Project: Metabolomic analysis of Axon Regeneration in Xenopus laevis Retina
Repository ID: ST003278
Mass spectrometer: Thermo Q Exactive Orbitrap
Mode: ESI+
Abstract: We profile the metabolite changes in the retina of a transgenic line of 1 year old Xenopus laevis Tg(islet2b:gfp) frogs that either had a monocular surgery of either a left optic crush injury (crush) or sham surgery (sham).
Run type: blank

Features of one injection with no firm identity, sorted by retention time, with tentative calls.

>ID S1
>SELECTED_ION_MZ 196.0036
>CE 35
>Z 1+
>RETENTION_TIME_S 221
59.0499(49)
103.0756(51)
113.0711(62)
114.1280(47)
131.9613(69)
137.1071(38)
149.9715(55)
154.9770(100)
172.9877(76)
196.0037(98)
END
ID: Reads as inorganic or metal-containing ion. A better scan would help confirm this. (p = 0.78)

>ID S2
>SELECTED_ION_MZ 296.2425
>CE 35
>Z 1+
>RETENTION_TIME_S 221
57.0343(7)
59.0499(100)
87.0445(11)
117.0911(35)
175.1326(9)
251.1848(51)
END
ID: Best ion formula, uncertain: C14H34NO5+. (p = 0.71).
Annotated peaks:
  251.1848 = C12H27O5+
  117.0911 = C6H13O2+
  87.0445 = C4H7O2+
  59.0499 = C3H7O+
  57.0343 = C3H5O+
Ranked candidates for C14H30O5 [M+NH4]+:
  CCOCC(C)OCC(C)OCC(C)OCC(C)O (0.27)
  2-[2-[2-(2-ethoxypropoxy)propoxy]propoxy]propan-1-ol, CCOC(C)COC(C)COC(C)COC(C)CO (0.08)
  CCOCCCOCCCOCCCOCCCO (in silico) (0.03)
  not listed (0.62)

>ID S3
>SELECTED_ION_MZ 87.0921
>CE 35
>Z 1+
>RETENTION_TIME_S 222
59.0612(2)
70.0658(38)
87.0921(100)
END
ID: Best ion formula, uncertain: C4H11N2+. (p = 0.88).
Annotated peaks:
  87.0921 = precursor
  70.0658 = C4H8N+
  59.0612 = C2H7N2+
